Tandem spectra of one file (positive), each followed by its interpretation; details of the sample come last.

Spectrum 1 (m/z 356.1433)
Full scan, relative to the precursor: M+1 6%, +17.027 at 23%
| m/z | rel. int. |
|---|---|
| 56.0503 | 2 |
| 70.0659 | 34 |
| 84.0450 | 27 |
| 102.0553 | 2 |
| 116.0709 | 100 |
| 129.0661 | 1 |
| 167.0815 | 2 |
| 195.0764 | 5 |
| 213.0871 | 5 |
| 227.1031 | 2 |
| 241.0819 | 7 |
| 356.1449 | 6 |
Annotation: Likely formula C15H21N3O7 ([M+H]+, ion C15H22N3O7+). RT 9.5 min.
Fragment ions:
  356.1449 C15H22N3O7+ (precursor)
  241.0819 C10H13N2O5+
  213.0871 C9H13N2O4+
  195.0764 C9H11N2O3+
  116.0709 C5H10NO2+
  84.0450 C4H6NO+
  70.0659 C4H8N+
Chance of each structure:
  0.18 Glu-Glu-Pro, NC(CCC(=O)O)C(=O)NC(CCC(=O)O)C(=O)N1CCCC1C(=O)O as [M+H-H2O]+
  0.13 O=C(O)CCC(NC(=O)C1CCC(=O)N1)C(=O)N1CCCC1C(=O)O as [M+H]+ (in silico)
  0.69 other

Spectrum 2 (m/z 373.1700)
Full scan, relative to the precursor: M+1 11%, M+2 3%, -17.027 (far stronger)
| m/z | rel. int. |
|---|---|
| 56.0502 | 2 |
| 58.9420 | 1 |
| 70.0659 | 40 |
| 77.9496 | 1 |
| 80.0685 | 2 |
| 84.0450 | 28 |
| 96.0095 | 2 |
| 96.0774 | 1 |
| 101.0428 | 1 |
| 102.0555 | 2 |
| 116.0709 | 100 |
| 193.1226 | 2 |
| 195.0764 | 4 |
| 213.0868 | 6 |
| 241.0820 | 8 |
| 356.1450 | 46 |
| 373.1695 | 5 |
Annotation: Precursor loses NH3 to 356.1450. Small ions: 116.0709 C5H10NO2+, 84.0450 C4H6NO+, 70.0659 C4H8N+. Often a marker: 84.0450 (glutamate or glutamine fragment), 70.0659 (proline immonium); isomers are possible. Tentative formulas, best first: C13H26N4NaO7+ 0.19. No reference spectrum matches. RT 9.7 min.

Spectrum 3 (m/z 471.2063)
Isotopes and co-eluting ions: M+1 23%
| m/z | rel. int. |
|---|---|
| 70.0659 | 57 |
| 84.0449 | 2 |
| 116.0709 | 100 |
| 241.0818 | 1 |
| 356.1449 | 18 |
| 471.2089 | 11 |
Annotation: Small ions: 116.0709 C5H10NO2+, 70.0659 C4H8N+. Often a marker: 70.0659 (proline immonium); isomers are possible. Tentative formulas, best first: C18H32N4NaO9+ 0.13; C32H27N2O2+ 0.12. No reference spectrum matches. RT 9.4 min.

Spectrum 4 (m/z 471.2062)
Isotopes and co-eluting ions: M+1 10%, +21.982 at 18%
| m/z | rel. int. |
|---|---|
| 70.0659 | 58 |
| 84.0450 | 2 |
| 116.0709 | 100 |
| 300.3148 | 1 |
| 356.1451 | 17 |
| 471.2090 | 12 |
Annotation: Small ions: 116.0709 C5H10NO2+, 70.0659 C4H8N+. Often a marker: 70.0659 (proline immonium); isomers are possible. Tentative formulas, best first: C32H27N2O2+ 0.17. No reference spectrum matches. RT 9.4 min.

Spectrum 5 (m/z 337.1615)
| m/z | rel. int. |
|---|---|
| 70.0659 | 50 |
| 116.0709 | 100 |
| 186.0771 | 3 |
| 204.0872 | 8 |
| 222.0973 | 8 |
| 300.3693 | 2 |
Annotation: Best ion formula, uncertain: C13H25N2O8+. RT 9.5 min.
Fragment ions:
  222.0973 C8H16NO6+
  204.0872 C8H14NO5+
  116.0709 C5H10NO2+
  70.0659 C4H8N+
Chance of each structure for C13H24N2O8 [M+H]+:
  0.43 CC(=O)NC1C(O)OC(CO)C(O)C1OC(C)CNCC(=O)O
  0.57 other

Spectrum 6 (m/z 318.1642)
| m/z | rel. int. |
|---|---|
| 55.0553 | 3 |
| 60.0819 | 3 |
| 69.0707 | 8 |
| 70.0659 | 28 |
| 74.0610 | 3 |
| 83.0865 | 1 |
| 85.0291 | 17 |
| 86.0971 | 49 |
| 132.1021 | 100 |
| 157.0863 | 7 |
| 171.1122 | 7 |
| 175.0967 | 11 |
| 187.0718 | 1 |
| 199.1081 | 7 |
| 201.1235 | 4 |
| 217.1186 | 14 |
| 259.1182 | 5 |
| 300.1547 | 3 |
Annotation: Small ions: 132.1021 C6H14NO2+, 86.0971 C5H12N+, 85.0291 C4H5O2+, 70.0659 C4H8N+. Often a marker: 86.0971 (leucine or isoleucine immonium), 85.0291 (the acylcarnitine marker), 70.0659 (proline immonium); isomers are possible. No formula scored well. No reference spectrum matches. The spectrum may be mixed. RT 8.1 min.

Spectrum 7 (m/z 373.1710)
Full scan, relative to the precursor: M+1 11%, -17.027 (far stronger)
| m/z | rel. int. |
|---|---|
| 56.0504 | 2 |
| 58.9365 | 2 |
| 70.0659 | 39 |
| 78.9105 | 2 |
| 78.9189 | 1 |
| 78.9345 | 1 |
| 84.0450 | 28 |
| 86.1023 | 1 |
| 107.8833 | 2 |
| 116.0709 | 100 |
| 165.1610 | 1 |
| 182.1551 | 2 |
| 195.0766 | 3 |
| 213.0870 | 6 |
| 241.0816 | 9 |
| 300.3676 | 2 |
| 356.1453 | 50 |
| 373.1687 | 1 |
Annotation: Precursor loses NH3 to 356.1453. Tentative formulas, best first: C15H25N4O7+ 0.55. If C15H25N4O7+: assigned ions: 356.1453 C15H22N3O7+, 241.0816 C10H13N2O5+, 213.0870 C9H13N2O4+, 116.0709 C5H10NO2+, 84.0450 C4H6NO+, 70.0659 C4H8N+. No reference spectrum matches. RT 9.7 min.

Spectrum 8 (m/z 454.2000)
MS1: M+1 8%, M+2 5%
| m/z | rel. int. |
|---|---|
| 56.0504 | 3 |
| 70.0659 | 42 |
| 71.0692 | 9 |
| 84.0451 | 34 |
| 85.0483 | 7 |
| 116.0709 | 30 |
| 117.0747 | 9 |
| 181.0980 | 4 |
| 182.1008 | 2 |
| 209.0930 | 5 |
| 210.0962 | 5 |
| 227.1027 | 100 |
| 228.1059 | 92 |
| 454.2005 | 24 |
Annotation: Best ion formula, uncertain: C20H29N4O8+. What was isolated is the M+1 isotope of that ion. RT 7.9 min.

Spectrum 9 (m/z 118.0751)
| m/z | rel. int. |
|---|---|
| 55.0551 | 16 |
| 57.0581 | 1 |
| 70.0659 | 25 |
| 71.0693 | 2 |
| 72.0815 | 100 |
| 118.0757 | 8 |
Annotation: Small ions: 72.0815 C4H10N+, 70.0659 C4H8N+. Often a marker: 70.0659 (proline immonium); isomers are possible. No formula scored well. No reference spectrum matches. The spectrum may be mixed. RT 9.3 min.

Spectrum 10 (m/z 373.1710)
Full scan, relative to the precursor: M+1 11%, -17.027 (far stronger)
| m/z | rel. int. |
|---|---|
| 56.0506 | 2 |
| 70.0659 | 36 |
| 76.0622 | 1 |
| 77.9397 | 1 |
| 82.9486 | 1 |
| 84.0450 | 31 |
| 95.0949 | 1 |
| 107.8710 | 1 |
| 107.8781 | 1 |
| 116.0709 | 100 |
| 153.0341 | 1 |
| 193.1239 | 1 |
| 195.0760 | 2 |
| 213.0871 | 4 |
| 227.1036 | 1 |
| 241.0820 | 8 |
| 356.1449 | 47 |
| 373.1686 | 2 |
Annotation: Precursor loses NH3 to 356.1449. Tentative formulas, best first: C15H25N4O7+ 0.56. If C15H25N4O7+: peaks explained: 356.1449 C15H22N3O7+, 241.0820 C10H13N2O5+, 213.0871 C9H13N2O4+, 116.0709 C5H10NO2+, 84.0450 C4H6NO+, 70.0659 C4H8N+. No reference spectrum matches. RT 9.7 min.

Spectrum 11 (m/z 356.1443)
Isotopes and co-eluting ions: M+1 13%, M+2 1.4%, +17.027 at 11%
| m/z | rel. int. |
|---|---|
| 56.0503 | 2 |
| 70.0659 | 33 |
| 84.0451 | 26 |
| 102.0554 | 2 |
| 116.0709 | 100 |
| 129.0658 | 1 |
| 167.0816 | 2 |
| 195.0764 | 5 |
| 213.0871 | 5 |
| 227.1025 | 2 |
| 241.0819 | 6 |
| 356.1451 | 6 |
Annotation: Likely formula C15H21N3O7 ([M+H]+, ion C15H22N3O7+). RT 9.6 min.
Fragment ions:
  356.1451 C15H22N3O7+ (precursor)
  241.0819 C10H13N2O5+
  213.0871 C9H13N2O4+
  195.0764 C9H11N2O3+
  116.0709 C5H10NO2+
  84.0451 C4H6NO+
  70.0659 C4H8N+
Chance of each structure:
  0.18 Glu-Glu-Pro, NC(CCC(=O)O)C(=O)NC(CCC(=O)O)C(=O)N1CCCC1C(=O)O as [M+H-H2O]+
  0.13 O=C(O)CCC(NC(=O)C1CCC(=O)N1)C(=O)N1CCCC1C(=O)O as [M+H]+ (in silico)
  0.69 other

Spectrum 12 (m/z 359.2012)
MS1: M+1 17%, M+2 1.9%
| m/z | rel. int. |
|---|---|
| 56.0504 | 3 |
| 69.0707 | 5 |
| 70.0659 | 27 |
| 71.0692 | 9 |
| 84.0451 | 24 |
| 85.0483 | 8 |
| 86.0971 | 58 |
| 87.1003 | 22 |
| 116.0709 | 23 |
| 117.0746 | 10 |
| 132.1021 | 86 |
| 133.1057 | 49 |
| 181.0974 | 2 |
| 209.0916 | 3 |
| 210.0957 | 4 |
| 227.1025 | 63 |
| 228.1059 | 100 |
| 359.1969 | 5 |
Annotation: Likely formula C16H27N3O6 ([M+H]+, ion C16H28N3O6+). What was isolated is the M+1 isotope of that ion. RT 7.9 min.

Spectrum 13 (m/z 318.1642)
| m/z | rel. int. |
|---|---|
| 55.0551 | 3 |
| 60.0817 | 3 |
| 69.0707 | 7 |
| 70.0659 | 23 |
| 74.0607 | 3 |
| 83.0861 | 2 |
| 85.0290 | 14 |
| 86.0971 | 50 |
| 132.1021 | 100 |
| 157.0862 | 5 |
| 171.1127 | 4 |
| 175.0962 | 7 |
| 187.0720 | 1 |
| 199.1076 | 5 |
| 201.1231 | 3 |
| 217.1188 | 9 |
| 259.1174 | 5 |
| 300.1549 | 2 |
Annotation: Small ions: 132.1021 C6H14NO2+, 86.0971 C5H12N+, 85.0290 C4H5O2+, 70.0659 C4H8N+. Often a marker: 86.0971 (leucine or isoleucine immonium), 70.0659 (proline immonium); isomers are possible. No formula scored well. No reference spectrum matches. The spectrum may be mixed. RT 8.1 min.

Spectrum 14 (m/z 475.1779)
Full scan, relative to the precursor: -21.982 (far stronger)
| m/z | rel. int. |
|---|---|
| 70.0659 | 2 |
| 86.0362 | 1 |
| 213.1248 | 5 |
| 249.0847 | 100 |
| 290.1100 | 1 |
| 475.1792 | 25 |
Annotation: Best ion formula, uncertain: C20H28N4NaO8+. This ion alone may not settle the call. RT 7.9 min.
Fragment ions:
  475.1792 C20H28N4NaO8+ (precursor)
  249.0847 C10H14N2NaO4+
  213.1248 C13H18NaO+

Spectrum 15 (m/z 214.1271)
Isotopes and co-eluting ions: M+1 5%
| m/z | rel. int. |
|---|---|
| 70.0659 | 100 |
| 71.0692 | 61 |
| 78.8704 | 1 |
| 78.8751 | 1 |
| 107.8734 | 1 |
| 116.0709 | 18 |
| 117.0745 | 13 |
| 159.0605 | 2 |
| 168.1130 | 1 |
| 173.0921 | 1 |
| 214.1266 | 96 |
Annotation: Small ions: 70.0659 C4H8N+. Often a marker: 70.0659 (proline immonium); isomers are possible. No formula scored well. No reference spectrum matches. RT 9.4 min.

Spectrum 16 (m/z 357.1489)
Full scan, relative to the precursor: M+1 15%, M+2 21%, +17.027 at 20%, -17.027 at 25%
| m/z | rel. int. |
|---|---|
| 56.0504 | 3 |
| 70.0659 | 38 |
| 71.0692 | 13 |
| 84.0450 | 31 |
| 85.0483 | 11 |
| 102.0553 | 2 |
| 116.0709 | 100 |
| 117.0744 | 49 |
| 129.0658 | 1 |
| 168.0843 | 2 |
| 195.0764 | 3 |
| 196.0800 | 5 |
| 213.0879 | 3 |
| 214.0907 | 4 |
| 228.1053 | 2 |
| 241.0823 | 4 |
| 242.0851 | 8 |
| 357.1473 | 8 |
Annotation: Small ions: 116.0709 C5H10NO2+, 84.0450 C4H6NO+, 70.0659 C4H8N+. Often a marker: 84.0450 (glutamate or glutamine fragment), 70.0659 (proline immonium); isomers are possible. No formula scored well. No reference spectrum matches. RT 9.7 min.

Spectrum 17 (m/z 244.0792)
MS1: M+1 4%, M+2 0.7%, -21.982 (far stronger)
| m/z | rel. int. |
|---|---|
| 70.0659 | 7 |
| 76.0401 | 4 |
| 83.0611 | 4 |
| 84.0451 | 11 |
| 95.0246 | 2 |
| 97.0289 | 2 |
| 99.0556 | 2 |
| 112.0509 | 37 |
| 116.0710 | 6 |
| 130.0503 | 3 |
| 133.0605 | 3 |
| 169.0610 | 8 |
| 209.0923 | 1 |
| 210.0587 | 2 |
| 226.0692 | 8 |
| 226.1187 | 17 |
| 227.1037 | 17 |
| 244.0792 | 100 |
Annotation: The ion is C8H15NNaO6+. This ion alone may not settle the call. RT 8.5 min.

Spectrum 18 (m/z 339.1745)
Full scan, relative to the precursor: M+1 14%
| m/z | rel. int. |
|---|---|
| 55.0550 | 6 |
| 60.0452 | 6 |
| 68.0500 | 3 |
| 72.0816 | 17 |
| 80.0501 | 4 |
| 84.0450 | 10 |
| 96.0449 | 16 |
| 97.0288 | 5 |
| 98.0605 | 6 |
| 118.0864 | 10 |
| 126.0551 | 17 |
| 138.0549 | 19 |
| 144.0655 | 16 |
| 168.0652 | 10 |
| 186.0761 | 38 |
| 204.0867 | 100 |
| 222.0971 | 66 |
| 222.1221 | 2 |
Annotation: Small ions: 144.0655 C6H10NO3+, 126.0551 C6H8NO2+, 118.0864 C5H12NO2+, 98.0605 C5H8NO+, 97.0288 C5H5O2+, 96.0449 C5H6NO+, 84.0450 C4H6NO+, 72.0816 C4H10N+. No formula scored well. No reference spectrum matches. RT 9.1 min.

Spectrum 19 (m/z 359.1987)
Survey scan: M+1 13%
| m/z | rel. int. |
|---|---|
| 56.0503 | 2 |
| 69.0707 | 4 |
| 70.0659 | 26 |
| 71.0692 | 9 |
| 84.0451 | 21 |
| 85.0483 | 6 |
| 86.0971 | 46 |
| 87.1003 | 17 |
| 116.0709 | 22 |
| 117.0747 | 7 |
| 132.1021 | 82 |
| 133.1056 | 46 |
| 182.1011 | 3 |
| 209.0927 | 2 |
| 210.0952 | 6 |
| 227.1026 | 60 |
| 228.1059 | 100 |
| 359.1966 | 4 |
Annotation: Small ions: 132.1021 C6H14NO2+, 116.0709 C5H10NO2+, 86.0971 C5H12N+, 84.0451 C4H6NO+, 70.0659 C4H8N+. Often a marker: 86.0971 (leucine or isoleucine immonium), 84.0451 (glutamate or glutamine fragment), 70.0659 (proline immonium); isomers are possible. Tentative formulas, best first: C17H31N2O4S+ 0.15. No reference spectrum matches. RT 7.9 min.

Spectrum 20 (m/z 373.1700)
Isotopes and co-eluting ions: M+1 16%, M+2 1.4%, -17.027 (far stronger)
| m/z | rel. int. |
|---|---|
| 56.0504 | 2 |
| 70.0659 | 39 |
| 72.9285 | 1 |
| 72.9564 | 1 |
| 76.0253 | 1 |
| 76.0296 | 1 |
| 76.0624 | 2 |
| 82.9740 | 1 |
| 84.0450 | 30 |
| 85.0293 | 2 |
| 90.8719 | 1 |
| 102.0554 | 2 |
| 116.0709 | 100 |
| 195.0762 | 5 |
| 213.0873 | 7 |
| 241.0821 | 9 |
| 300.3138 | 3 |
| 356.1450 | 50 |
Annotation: Small ions: 116.0709 C5H10NO2+, 84.0450 C4H6NO+, 70.0659 C4H8N+. Often a marker: 84.0450 (glutamate or glutamine fragment), 70.0659 (proline immonium); isomers are possible. No formula scored well. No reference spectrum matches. RT 9.8 min.

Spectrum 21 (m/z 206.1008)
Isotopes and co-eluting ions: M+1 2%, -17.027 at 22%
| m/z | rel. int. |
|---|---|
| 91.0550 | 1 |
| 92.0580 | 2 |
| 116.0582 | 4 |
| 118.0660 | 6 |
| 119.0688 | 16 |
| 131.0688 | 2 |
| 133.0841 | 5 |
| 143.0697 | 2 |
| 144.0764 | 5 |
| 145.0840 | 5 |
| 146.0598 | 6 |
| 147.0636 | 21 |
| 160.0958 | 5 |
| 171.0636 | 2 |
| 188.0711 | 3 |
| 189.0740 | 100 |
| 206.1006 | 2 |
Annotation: The ion is C11H13N2O2+. What was isolated is the M+1 isotope of that ion. RT 8.2 min.

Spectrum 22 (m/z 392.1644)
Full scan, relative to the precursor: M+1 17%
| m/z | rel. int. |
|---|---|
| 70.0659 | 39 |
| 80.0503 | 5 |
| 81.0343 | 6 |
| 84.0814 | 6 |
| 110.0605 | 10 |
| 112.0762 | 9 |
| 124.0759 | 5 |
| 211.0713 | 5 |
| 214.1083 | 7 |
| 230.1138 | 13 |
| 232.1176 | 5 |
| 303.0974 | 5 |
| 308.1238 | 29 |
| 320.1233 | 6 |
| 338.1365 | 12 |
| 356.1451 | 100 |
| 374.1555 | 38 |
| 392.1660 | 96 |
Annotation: Small ions: 112.0762 C6H10NO+, 110.0605 C6H8NO+, 84.0814 C5H10N+, 81.0343 C5H5O+, 70.0659 C4H8N+. Often a marker: 70.0659 (proline immonium); isomers are possible. No formula scored well. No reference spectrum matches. RT 8.5 min.

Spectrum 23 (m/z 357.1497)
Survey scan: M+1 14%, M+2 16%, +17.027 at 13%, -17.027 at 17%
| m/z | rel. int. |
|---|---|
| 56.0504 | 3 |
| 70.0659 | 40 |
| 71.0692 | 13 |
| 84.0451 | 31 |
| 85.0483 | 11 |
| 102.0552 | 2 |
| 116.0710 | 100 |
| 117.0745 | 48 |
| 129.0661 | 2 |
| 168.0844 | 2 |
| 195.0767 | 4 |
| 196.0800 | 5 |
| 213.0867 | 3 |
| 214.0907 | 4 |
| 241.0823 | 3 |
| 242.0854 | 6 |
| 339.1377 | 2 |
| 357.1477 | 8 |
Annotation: Small ions: 116.0710 C5H10NO2+, 84.0451 C4H6NO+, 70.0659 C4H8N+. Often a marker: 84.0451 (glutamate or glutamine fragment), 70.0659 (proline immonium); isomers are possible. No formula scored well. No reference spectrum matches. RT 9.7 min.

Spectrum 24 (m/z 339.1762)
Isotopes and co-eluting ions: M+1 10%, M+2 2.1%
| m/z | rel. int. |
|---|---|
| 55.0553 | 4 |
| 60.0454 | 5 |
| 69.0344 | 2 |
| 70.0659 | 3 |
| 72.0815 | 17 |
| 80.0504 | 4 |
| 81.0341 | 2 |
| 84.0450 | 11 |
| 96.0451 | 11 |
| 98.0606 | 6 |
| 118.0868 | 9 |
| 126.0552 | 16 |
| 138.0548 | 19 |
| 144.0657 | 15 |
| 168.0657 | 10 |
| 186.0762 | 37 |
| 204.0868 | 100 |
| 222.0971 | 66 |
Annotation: Tentative formulas, best first: C13H27N2O8+ 0.78. If right, neutral C13H26N2O8, [M+H]+. If C13H27N2O8+: assigned ions: 222.0971 C8H16NO6+, 204.0868 C8H14NO5+, 186.0762 C8H12NO4+, 168.0657 C8H10NO3+, 144.0657 C6H10NO3+, 138.0548 C7H8NO2+, 126.0552 C6H8NO2+, 118.0868 C5H12NO2+, 98.0606 C5H8NO+, 96.0451 C5H6NO+, 84.0450 C4H6NO+, 72.0815 C4H10N+, 60.0454 C2H6NO+, 55.0553 C4H7+. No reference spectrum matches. RT 9.1 min.

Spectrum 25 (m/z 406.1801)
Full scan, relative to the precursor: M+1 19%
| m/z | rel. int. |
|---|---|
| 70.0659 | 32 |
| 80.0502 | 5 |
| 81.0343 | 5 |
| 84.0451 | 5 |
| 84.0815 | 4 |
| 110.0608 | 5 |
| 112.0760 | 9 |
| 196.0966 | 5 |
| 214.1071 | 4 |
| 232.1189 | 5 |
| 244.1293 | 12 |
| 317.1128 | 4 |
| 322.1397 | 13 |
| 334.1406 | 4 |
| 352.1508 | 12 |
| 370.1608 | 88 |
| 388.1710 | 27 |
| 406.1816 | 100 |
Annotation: Precursor loses H2O to 388.1710. Small ions: 112.0760 C6H10NO+, 110.0608 C6H8NO+, 84.0815 C5H10N+, 84.0451 C4H6NO+, 81.0343 C5H5O+, 80.0502 C5H6N+, 70.0659 C4H8N+. Often a marker: 70.0659 (proline immonium); isomers are possible. No formula scored well. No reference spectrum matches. RT 8.0 min.

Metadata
Species: Homo sapiens
Mass spectrometer: Thermo Q Exactive HF hybrid Orbitrap
Preparation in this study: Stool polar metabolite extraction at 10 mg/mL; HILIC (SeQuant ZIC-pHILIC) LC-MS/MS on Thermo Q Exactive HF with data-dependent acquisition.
Run details: material: feces; clinical group: peanut allergic; time: infancy; allergic infant: Allergic infant; chromatography: HILIC; SeQuant ZIC-pHILIC (150 x 2.1 mm,5um)
Project: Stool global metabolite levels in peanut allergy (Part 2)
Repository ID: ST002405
